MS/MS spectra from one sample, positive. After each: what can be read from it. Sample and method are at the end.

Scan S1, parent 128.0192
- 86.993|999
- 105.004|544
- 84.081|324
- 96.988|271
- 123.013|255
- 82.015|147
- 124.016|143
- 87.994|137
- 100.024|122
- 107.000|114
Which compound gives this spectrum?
Probably not a sample metabolite as such: magnesium adduct ion, MgC3H6NO3+. Estimated probability 0.66. It comes off at 0.2 min.

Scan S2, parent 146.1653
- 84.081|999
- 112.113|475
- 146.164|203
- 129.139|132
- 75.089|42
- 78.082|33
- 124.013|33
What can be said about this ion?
The ion is C7H20N3+. Some main peaks are unassigned, so the spectrum may be mixed. It comes off at 0.2 min.

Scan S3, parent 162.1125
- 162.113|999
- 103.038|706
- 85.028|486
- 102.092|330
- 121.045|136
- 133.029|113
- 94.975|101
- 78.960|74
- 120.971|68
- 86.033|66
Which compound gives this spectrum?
The ion is C7H16NO3+. This scan alone may not settle the call. Estimated probability 0.97. It comes off at 0.4 min.
Annotated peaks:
85.028 C4H5O2+ (C3H11NO lost)
102.092 C5H12NO+ (C2H4O2 lost)
103.038 C4H7O3+ (C3H9N lost)
162.113 C7H16NO3+ (precursor)

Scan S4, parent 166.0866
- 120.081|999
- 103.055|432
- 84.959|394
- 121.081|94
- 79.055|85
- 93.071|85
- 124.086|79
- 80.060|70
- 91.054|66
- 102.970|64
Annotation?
[M+H]+ of C9H11NO2, probably Phenylalanine, NC(Cc1ccccc1)C(=O)O. This scan alone may not settle the call. Estimated probability 0.82. It comes off at 1.4 min.
Structure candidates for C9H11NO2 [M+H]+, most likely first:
Phenylalanine, NC(Cc1ccccc1)C(=O)O (0.82)
something else (0.18)
Annotated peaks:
79.055 C6H7+ (*c1ccccc1)
91.054 C7H7+ benzyl/tropylium
93.071 C7H9+ (*Cc1ccccc1)
103.055 C8H7+ (CH5NO2 lost)
120.081 C8H10N+ phenylalanine immonium

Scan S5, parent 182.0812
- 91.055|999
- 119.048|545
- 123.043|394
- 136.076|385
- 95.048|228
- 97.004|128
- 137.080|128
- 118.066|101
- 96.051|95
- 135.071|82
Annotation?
[M+H]+ of C9H11NO3, probably Tyrosine, NC(Cc1ccc(O)cc1)C(=O)O. Estimated probability 0.86. It comes off at 0.5 min.
Structure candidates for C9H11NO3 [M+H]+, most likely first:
Tyrosine, NC(Cc1ccc(O)cc1)C(=O)O (0.86)
something else (0.14)
Annotated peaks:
91.055 C7H7+ benzyl/tropylium
95.048 C6H7O+ (*c1ccc(O)cc1)
118.066 C8H8N+ (CH2O2 + H2O lost)
119.048 C8H7O+ (CH5NO2 lost)
123.043 C7H7O2+ (C2H5NO lost)
136.076 C8H10NO+ tyrosine immonium

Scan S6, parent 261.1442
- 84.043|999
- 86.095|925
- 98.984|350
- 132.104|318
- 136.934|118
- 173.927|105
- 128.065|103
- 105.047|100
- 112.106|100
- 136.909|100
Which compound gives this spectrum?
Ion C11H21N2O5+, likely [M+H]+ of C11H20N2O5; structure open. Estimated probability 0.86. It comes off at 1.4 min.
Structure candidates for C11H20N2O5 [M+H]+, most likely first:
gamma-Glu-Ile, CCC(C)C(NC(=O)CCC(N)C(=O)O)C(=O)O (0.05)
gamma-Glutamylleucine, CC(C)CC(NC(=O)CCC(N)C(=O)O)C(=O)O (0.05)
Glu-Leu, CC(C)CC(NC(=O)C(N)CCC(=O)O)C(=O)O (0.04)
something else (0.86)
Annotated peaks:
84.043 C4H6NO+
86.095 C5H12N+

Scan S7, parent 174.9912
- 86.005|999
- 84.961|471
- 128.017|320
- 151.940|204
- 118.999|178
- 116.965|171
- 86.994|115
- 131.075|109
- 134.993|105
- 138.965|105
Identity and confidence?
Likely inorganic or metal-containing ion. This scan alone may not settle the call. Estimated probability 0.72. It comes off at 2.0 min.

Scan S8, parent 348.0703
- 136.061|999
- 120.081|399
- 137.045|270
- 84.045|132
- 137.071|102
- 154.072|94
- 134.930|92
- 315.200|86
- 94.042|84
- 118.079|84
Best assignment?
Ion C10H15N5O7P+, likely [M+H]+ of C10H14N5O7P; structure open. Estimated probability 0.85. It comes off at 0.6 min.
Structure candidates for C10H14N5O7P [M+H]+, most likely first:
adenosine 5'-monophosphate, Nc1ncnc2c1ncn2C1OC(COP(=O)(O)O)C(O)C1O (0.41)
O=P1(O)OCC2OC(N3C=NC4C(NO)=NC=NC43)C(O)C2O1 (0.17)
N=C1N=CN=C2N(C3OC(CO)C(O)C3O)C=NC12P(=O)(O)O (0.08)
NC1=NC(O)c2ncn(C3OC4COP(=O)(O)OC4C3O)c2N1 (in silico) (0.05)
something else (0.29)
Annotated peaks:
84.045 C4H6NO+
120.081 C8H10N+
137.071 C7H9N2O+

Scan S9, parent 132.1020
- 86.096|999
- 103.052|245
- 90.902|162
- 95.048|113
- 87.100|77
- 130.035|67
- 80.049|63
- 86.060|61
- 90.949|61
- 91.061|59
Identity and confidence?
Tentatively Leucine, CC(C)CC(N)C(=O)O or a related isomer (C6H13NO2, [M+H]+). Estimated probability 0.55. It comes off at 1.0 min.
Structure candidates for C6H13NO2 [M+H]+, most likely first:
Leucine, CC(C)CC(N)C(=O)O (0.55)
something else (0.45)
Annotated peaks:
80.049 C5H6N+ (CH8O2 lost)
86.060 C4H8NO+ (C2H6O lost)
86.096 C5H12N+ (CH2O2 lost)

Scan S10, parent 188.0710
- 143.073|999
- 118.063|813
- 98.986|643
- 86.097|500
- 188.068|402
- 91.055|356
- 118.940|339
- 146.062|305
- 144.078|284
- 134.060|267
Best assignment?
The ion is C11H10NO2+. Some main peaks are unassigned, so the spectrum may be mixed. It comes off at 1.3 min.

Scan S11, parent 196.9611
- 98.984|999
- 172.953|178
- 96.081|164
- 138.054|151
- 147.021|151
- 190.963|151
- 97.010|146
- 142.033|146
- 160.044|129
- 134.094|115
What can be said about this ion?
Likely inorganic or metal-containing ion. This scan alone may not settle the call. Estimated probability 0.78. It comes off at 0.7 min.

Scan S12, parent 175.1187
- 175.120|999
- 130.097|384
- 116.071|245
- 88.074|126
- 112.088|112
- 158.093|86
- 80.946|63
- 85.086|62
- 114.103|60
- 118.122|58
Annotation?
[M+H]+ of C6H14N4O2, probably Arginine, NC(N)=NCCCC(N)C(=O)O. Estimated probability 0.85. It comes off at 0.4 min.
Structure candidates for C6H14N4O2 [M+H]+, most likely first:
Arginine, NC(N)=NCCCC(N)C(=O)O (0.85)
something else (0.15)
Annotated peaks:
112.088 C5H10N3+ (CH5NO2 lost)
114.103 C5H12N3+ (CH3NO2 lost)
116.071 C5H10NO2+ (*CCCC(N)C(=O)O)
130.097 C5H12N3O+ (CH3NO lost)
158.093 C6H12N3O2+ (NH3 lost)
175.120 C6H15N4O2+ (precursor)

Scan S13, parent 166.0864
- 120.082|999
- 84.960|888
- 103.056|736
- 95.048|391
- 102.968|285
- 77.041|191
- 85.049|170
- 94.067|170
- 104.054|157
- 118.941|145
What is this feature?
The ion is C9H12NO2+. This scan alone may not settle the call. Some main peaks are unassigned, so the spectrum may be mixed. It comes off at 1.9 min.

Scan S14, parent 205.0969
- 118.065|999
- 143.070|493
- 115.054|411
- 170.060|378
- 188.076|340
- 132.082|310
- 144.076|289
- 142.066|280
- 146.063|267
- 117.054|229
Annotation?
[M+H]+ of C11H12N2O2, probably Tryptophan, NC(Cc1c[nH]c2ccccc12)C(=O)O. This scan alone may not settle the call. Estimated probability 0.79. It comes off at 1.9 min.
Structure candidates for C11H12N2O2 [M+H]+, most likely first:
Tryptophan, NC(Cc1c[nH]c2ccccc12)C(=O)O (0.79)
something else (0.21)
Annotated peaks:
115.054 C9H7+ (C2H6N2O2 lost)
118.065 C8H8N+ (*c1c[nH]c2ccccc12)
132.082 C9H10N+ (*Cc1c[nH]c2ccccc12)
142.066 C10H8N+ (CH5NO2 lost)
170.060 C11H8NO+ (H2O + NH3 lost)

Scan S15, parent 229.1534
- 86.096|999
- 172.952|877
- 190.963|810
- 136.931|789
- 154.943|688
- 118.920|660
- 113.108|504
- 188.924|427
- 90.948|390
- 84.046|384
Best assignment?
By mass alone: 113.108 C6H13N2+, 86.096 C5H12N+. Commonly read as 86.096 (leucine or isoleucine immonium), though other structures fit. It comes off at 1.3 min.

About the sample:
The study covers: Mus musculus, Trypanosoma cruzi
Acquired on: maXis
Study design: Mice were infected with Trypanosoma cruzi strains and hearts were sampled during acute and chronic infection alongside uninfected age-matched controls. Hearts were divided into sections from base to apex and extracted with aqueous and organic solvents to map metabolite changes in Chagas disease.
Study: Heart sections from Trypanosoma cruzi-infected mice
